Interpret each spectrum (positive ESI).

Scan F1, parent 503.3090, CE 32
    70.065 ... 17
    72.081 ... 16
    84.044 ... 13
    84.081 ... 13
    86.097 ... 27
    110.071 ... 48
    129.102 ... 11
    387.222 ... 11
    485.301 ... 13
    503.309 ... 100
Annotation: Best ion formula, uncertain: C26H44N2NaO6+. Another ion of the same compound would help confirm this. Estimated probability 0.82. Observed at 7.2 min.
Peak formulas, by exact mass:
  503.309: C26H44N2NaO6+ (precursor)
  129.102: C6H13N2O+
  86.097: C5H12N+
  84.081: C5H10N+
  84.044: C4H6NO+
  72.081: C4H10N+
  70.065: C4H8N+

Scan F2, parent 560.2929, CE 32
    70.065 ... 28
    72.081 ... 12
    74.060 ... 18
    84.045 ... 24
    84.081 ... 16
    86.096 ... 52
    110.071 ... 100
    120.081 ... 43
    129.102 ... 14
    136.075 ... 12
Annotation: Small ions: 136.075 C8H10NO+, 129.102 C6H13N2O+, 120.081 C8H10N+, 110.071 C5H8N3+, 86.096 C5H12N+, 84.081 C5H10N+, 84.045 C4H6NO+, 74.060 C3H8NO+, 72.081 C4H10N+, 70.065 C4H8N+. Possible markers: 120.081 (phenylalanine immonium), 110.071 (histidine immonium), 86.096 (leucine or isoleucine immonium). No confident formula. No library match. The spectrum may be mixed. Observed at 7.2 min.

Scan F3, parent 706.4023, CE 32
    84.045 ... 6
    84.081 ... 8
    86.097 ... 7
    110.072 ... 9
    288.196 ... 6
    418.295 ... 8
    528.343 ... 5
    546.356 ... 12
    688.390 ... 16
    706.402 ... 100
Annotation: Small ions: 110.072 C5H8N3+, 86.097 C5H12N+, 84.081 C5H10N+, 84.045 C4H6NO+. Possible markers: 110.072 (histidine immonium), 86.097 (leucine or isoleucine immonium), 84.081 (lysine or pipecolate immonium). No confident formula. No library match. Observed at 7.3 min.

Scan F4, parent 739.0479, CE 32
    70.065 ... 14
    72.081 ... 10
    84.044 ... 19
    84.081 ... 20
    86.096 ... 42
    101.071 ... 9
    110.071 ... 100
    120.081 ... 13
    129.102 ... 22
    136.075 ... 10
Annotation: Small ions: 129.102 C6H13N2O+, 120.081 C8H10N+, 110.071 C5H8N3+, 101.071 C4H9N2O+, 86.096 C5H12N+, 84.081 C5H10N+, 84.044 C4H6NO+, 72.081 C4H10N+, 70.065 C4H8N+. Possible markers: 110.071 (histidine immonium), 86.096 (leucine or isoleucine immonium), 84.081 (lysine or pipecolate immonium). No confident formula. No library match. The spectrum may be mixed. Observed at 7.3 min.

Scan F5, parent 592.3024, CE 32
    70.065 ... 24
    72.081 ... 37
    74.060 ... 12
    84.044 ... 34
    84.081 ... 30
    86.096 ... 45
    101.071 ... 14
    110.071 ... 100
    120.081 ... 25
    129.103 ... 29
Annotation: Small ions: 129.103 C6H13N2O+, 120.081 C8H10N+, 110.071 C5H8N3+, 101.071 C4H9N2O+, 86.096 C5H12N+, 84.081 C5H10N+, 84.044 C4H6NO+, 74.060 C3H8NO+, 72.081 C4H10N+, 70.065 C4H8N+. Possible markers: 120.081 (phenylalanine immonium), 110.071 (histidine immonium), 86.096 (leucine or isoleucine immonium). Ranked ion formulas (unconfirmed): C33H42N3O7+ 0.11. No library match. The spectrum may be mixed. Observed at 7.3 min.

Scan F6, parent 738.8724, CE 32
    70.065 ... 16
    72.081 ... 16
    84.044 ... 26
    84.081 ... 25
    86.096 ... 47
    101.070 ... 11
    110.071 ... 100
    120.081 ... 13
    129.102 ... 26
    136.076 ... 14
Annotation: Small ions: 136.076 C8H10NO+, 129.102 C6H13N2O+, 120.081 C8H10N+, 110.071 C5H8N3+, 86.096 C5H12N+, 84.081 C5H10N+, 84.044 C4H6NO+, 72.081 C4H10N+, 70.065 C4H8N+. Possible markers: 110.071 (histidine immonium), 86.096 (leucine or isoleucine immonium), 84.081 (lysine or pipecolate immonium). No confident formula. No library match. Observed at 7.3 min.

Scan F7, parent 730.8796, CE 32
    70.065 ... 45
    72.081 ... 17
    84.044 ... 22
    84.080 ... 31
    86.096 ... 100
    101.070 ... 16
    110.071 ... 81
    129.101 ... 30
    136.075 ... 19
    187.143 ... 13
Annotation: Small ions: 110.071 C5H8N3+, 101.070 C4H9N2O+, 86.096 C5H12N+, 84.080 C5H10N+, 84.044 C4H6NO+, 72.081 C4H10N+, 70.065 C4H8N+. Possible markers: 110.071 (histidine immonium), 86.096 (leucine or isoleucine immonium), 84.080 (lysine or pipecolate immonium). No confident formula. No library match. The spectrum may be mixed. Observed at 7.3 min.

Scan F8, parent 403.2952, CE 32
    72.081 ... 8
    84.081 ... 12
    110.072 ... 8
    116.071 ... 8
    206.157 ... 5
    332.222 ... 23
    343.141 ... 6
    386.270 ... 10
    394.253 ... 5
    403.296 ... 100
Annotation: Best ion formula, uncertain: C24H39N2O3+. Estimated probability 0.79. Observed at 7.3 min.
Peak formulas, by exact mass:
  403.296: C24H39N2O3+ (precursor)
  386.270: C24H36NO3+
  332.222: C20H30NO3+
  116.071: C5H10NO2+
  84.081: C5H10N+
  72.081: C4H10N+

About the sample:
Organism: Homo sapiens
Mass spectrometer: Thermo Q Exactive HF-X Orbitrap
Study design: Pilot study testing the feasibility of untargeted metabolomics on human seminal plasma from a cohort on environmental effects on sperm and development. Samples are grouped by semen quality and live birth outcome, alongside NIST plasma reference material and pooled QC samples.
Birth outcome: Live birth
Clinical group: normal semen quality
Material: seminal plasma
Sample: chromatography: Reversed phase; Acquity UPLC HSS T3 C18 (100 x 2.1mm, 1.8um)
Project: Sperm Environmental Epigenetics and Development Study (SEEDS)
